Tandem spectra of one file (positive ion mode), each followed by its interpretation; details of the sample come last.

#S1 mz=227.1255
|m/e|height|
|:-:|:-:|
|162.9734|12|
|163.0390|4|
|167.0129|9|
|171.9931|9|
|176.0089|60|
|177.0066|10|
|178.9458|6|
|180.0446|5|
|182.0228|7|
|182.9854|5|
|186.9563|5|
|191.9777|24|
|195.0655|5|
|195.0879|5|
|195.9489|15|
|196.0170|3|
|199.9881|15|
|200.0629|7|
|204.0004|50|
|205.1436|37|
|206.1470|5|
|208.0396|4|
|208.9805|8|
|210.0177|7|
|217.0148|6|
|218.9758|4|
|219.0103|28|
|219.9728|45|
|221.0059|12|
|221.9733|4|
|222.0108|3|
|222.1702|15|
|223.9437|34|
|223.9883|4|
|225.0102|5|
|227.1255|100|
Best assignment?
The ion is C10H20NaO4+. This ion alone may not settle the call. Much of the strong signal is not assigned to this ion.

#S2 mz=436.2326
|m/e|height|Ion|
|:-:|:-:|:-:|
|56.0503|21|C3H6N+|
|74.0606|38|C3H8NO+|
|92.0290|54||
|102.0551|77|C4H8NO2+|
|436.2321|100|C23H34NO7+ precursor|
What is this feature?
Tentative composition C23H34NO7+.

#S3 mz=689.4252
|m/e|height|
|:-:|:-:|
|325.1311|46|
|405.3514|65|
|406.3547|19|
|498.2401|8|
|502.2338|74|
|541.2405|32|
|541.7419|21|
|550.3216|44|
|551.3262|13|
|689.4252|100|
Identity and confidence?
Tentative composition C39H61O10+. This ion alone may not settle the call.

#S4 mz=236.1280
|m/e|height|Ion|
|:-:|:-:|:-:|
|67.0548|33|C5H7+|
|82.0655|100|C5H8N+|
|92.0262|14|C6H4O+•|
|95.0492|68|C6H7O+|
|99.0806|15|C6H11O+|
|110.0599|98|C6H8NO+|
|127.0752|52|C7H11O2+|
|148.1119|73|C10H14N+ (loss of C3H4O3)|
|151.9587|27||
|152.0706|63|C8H10NO2+ (loss of C5H8O)|
|176.1070|15|C11H14NO+ (loss of C2H4O2)|
|194.9905|20||
|195.9482|19||
|208.1328|48|C12H18NO2+ (loss of CO)|
|213.9593|20||
Annotation?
C13H18NO3+; most likely C13H17NO3 as [M+H]+. No structure assigned.

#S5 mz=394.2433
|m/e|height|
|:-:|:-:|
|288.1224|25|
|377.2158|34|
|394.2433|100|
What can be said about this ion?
The ion is C18H36NO8+. This scan alone may not settle the call.

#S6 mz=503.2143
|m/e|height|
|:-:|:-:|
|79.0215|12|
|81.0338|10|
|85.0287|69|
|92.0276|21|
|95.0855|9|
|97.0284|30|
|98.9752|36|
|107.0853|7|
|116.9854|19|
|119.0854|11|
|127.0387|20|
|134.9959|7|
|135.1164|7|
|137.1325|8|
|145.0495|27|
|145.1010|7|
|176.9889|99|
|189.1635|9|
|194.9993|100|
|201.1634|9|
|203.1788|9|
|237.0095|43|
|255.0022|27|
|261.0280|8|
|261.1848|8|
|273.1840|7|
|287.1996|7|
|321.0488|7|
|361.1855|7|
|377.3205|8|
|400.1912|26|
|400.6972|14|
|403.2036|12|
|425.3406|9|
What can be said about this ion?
By mass alone: 145.1010 C11H13+, 145.0495 C6H9O4+, 137.1325 C10H17+, 135.1164 C10H15+, 127.0387 C6H7O3+, 119.0854 C9H11+, 107.0853 C8H11+, 97.0284 C5H5O2+, 95.0855 C7H11+, 85.0287 C4H5O2+, 81.0338 C5H5O+.

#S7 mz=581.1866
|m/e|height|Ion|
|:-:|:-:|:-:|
|387.1390|27||
|388.1446|10||
|391.1395|18|C20H23O8+|
|553.1912|88|C26H33O13+ (loss of CO)|
|554.1949|28||
|570.2218|30||
|581.1866|100|C27H33O14+ precursor|
What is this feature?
The ion is C27H33O14+. This scan alone may not settle the call.
Possible structures for C27H32O14 [M+H]+ (probability): COC(=O)C1=COC(OC2OC(CO)C(O)C(O)C2O)C2C(CO)=CC(OC(=O)C=Cc3ccc(O)c(OC)c3)C12 (12%); COC(=O)C1=COC(OC2OC(COC(=O)C=Cc3ccc(O)c(OC)c3)C(O)C(O)C2O)C2C(CO)=CC(O)C12 (4%); other (84%)

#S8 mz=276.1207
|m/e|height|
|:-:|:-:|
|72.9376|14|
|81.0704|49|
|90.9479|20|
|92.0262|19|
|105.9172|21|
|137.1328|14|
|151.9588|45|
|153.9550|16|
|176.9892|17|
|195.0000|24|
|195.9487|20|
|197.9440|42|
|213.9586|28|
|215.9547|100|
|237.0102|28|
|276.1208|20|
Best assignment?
By mass alone: 137.1328 C10H17+, 81.0704 C6H9+.

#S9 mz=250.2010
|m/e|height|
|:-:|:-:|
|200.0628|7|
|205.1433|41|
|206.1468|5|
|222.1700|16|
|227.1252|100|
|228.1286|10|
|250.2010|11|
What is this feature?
Mass differences fit C2H4 to 222.1700, C2H7N to 205.1433.

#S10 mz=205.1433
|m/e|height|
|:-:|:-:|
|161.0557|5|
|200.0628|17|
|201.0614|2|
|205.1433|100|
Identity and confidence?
Tentative composition C10H21O4+.

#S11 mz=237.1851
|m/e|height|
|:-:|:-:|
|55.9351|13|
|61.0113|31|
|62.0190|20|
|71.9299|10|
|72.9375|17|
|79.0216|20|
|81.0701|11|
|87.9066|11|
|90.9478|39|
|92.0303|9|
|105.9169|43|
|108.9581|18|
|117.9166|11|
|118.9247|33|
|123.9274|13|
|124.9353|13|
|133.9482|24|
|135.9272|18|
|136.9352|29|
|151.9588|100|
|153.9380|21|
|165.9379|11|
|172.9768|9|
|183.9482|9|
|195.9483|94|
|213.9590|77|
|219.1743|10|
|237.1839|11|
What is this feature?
C15H25O2+; most likely C15H24O2 as [M+H]+. No structure assigned. Much of the strong signal is not assigned to this ion.

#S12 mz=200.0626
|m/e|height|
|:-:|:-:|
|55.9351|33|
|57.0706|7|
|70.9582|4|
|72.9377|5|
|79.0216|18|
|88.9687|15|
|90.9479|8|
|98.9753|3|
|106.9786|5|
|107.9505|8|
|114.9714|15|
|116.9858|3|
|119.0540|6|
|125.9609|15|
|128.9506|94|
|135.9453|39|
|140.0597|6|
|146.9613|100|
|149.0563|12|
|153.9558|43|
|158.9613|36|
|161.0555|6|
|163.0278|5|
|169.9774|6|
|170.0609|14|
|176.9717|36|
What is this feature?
Likely inorganic or metal-containing ion.

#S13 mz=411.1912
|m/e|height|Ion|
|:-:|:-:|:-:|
|110.0964|22|C7H12N+|
|130.0651|20|C9H8N+|
|277.1702|24|C19H21N2+|
|295.1799|95|C19H23N2O+|
|411.1905|100|C23H27N2O5+ precursor|
Best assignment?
C23H27N2O5+; most likely C23H26N2O5 as [M+H]+. No structure assigned.
Possible structures for C23H26N2O5 [M+H]+ (probability): C=CC1CN2CCC1CC2C(OC(=O)C(O)CC(=O)O)c1ccnc2ccccc12 (in silico) (14%); C=CC1CN2CCC1CC2C(OC(=O)COCC(=O)O)c1ccnc2ccccc12 (in silico) (3%); other (83%)

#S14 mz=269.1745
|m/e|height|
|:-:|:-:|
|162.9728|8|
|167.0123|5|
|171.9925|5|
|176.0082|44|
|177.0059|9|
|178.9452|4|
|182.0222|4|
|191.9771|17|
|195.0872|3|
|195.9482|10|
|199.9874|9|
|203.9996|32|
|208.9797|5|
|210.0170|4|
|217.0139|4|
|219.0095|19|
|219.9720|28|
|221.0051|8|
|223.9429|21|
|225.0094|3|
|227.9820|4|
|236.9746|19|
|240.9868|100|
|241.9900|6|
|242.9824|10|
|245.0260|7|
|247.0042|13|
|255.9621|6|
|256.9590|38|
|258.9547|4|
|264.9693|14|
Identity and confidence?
The ion is C15H25O4+. This scan alone may not settle the call. Much of the strong signal is not assigned to this ion.

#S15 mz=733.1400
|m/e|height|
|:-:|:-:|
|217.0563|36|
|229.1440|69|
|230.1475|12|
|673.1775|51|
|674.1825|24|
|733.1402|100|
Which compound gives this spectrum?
Tentative composition C36H29O17+. This scan alone may not settle the call.

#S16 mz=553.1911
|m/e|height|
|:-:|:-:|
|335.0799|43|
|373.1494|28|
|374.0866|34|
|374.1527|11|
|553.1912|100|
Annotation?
The ion is C26H33O13+. This scan alone may not settle the call.
